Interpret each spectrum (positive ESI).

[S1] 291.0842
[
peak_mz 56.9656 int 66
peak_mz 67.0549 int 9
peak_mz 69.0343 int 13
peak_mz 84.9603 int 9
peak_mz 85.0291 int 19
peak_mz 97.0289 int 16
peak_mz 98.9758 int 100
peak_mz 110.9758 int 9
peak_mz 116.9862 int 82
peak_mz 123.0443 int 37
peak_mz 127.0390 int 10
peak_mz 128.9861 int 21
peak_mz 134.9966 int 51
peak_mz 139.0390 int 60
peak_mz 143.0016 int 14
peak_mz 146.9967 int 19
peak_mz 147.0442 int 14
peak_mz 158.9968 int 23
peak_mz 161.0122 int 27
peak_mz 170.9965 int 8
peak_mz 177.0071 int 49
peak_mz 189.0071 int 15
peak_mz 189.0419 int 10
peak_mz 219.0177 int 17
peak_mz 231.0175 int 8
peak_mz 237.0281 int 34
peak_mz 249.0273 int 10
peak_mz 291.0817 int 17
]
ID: Probably not a sample metabolite as such: calcium adduct ion, CaC7H20N2O6Na+. Collision energy 27.5.

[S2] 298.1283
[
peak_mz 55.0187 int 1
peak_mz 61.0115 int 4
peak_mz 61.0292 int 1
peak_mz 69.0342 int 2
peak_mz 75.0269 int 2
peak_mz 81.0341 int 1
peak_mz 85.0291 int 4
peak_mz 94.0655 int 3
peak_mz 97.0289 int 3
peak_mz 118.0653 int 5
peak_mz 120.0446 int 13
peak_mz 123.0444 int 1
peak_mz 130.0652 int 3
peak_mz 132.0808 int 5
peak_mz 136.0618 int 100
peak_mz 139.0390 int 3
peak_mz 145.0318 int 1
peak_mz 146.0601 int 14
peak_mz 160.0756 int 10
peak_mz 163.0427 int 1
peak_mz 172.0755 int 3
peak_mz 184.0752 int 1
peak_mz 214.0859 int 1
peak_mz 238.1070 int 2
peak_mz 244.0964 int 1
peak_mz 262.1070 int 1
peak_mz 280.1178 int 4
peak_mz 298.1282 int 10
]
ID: Tentative composition C14H20NO6+. The call may need more than this one scan. Collision energy 27.5.

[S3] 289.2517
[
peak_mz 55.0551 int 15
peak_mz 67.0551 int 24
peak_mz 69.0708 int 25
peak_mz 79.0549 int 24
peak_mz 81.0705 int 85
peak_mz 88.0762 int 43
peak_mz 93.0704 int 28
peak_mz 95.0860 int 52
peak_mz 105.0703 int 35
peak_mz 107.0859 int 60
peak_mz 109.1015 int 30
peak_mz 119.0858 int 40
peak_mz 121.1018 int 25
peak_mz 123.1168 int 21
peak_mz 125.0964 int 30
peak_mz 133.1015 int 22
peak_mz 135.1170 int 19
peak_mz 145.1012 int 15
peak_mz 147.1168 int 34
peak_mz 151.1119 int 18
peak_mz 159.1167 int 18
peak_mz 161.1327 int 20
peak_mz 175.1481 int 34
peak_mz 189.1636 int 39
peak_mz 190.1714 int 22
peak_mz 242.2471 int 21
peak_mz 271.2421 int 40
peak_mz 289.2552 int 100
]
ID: Neutral losses: H2O to 271.2421. Fragments with one fitting formula: 119.0858 C9H11+, 107.0859 C8H11+, 105.0703 C8H9+, 95.0860 C7H11+, 88.0762 C4H10NO+. Collision energy 27.5.

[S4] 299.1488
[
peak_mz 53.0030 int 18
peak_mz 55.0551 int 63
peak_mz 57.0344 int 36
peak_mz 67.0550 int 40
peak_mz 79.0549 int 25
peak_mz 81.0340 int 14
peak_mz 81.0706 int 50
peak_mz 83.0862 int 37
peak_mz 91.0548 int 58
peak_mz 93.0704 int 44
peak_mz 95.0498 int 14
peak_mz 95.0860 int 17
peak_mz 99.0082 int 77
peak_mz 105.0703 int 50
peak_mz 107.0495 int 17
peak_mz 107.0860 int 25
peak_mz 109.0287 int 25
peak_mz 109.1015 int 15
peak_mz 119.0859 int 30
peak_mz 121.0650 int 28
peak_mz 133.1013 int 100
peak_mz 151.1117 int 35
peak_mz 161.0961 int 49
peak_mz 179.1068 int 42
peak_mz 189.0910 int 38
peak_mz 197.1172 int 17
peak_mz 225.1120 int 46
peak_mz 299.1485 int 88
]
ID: Neutral losses: C6H12O6 to 119.0859. Ion C15H23O6+, likely [M+H]+ of C15H22O6; structure open. Collision energy 27.5.

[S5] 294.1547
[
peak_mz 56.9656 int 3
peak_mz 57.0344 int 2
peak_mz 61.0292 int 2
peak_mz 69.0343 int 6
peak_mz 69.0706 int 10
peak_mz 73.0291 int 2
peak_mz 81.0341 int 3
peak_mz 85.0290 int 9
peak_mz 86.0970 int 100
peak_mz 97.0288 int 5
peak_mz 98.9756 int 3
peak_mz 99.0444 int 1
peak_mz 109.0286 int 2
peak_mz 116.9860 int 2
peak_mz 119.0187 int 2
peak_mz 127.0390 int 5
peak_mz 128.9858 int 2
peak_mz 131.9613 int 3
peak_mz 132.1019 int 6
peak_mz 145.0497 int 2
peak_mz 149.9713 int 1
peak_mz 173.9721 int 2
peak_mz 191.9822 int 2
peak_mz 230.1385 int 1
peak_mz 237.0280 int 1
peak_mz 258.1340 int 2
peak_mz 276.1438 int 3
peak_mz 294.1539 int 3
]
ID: [M+H]+ of C12H23NO7; a weak lead is CC(C)CC(N)C(=O)OCC(O)C(O)C(O)C(O)C=O or something close to it. Collision energy 27.5.
Possible structures for C12H23NO7 [M+H]+ (probability): CC(C)CC(N)C(=O)OCC(O)C(O)C(O)C(O)C=O (0.51); CC(C)CC(N)C(=O)OCC1OC(O)C(O)C(O)C1O (0.05); CC(C)CC(N)C(=O)OC1C(O)OC(CO)C(O)C1O (0.04); CCC(C)C(N)C(=O)OCC(O)C(O)C(O)C(O)C=O (0.03); CC(C)CC(N)C(=O)OC(C=O)C(O)C(O)C(O)CO (0.03); other (0.34)

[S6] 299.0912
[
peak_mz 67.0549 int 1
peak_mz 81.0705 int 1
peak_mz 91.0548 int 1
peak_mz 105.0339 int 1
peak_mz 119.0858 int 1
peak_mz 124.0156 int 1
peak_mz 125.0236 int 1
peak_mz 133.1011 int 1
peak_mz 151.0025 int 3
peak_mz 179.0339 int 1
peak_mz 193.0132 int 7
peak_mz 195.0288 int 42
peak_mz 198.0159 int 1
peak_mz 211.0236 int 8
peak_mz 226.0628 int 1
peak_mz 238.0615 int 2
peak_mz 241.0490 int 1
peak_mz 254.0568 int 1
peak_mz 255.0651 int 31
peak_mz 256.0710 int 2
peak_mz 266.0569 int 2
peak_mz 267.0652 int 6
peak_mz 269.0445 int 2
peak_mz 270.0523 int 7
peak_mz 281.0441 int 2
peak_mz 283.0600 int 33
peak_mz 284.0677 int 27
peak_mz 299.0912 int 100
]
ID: Neutral losses: CH4O to 267.0652. [M+H]+ of C17H14O5; a weak lead is Moslosooflavone, COc1cc(O)c2c(=O)cc(-c3ccccc3)oc2c1OC or something close to it. Collision energy 27.5.
Possible structures for C17H14O5 [M+H]+ (probability): Moslosooflavone, COc1cc(O)c2c(=O)cc(-c3ccccc3)oc2c1OC (0.25); 5-hydroxy-6,7-dimethoxyflavone, COc1cc2oc(-c3ccccc3)cc(=O)c2c(O)c1OC (0.04); other (0.71)

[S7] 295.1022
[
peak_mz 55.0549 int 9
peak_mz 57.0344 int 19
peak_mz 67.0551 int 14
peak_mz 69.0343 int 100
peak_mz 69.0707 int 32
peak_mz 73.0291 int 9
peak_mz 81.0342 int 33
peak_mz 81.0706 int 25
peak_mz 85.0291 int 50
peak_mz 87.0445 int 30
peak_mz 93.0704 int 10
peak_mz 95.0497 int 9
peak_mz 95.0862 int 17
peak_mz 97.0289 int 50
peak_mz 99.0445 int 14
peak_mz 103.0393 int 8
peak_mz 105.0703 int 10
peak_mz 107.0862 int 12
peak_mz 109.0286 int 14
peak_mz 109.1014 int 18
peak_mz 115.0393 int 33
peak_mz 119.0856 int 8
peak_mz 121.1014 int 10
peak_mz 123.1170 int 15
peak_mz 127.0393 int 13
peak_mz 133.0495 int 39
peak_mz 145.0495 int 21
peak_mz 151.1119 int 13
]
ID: Neutral losses: C6H10O5 to 133.0495, C6H12O6 to 115.0393. Tentative composition C11H19O9+. The call may need more than this one scan. Collision energy 27.5.

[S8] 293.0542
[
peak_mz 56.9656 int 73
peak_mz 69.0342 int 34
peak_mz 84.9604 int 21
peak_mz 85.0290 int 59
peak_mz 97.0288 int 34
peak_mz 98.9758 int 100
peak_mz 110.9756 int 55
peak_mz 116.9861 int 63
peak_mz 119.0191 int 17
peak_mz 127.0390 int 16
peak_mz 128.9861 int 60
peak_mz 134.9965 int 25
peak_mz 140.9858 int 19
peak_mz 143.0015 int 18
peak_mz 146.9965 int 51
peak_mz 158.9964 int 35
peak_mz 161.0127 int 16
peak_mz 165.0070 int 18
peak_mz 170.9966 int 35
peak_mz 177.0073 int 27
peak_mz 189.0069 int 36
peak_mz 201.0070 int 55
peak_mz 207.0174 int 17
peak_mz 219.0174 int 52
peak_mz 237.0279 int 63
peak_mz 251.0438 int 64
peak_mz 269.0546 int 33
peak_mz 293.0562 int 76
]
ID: Probably not a sample metabolite as such: calcium adduct ion, CaC9H17O8+. Collision energy 27.5.

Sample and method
Organism listed for the study: Carya illinoinensis
Mass spectrometer: Q Exactive
Data set: Reference metabolome of Carya illinoinensis, several tissues, redundant spectra removed
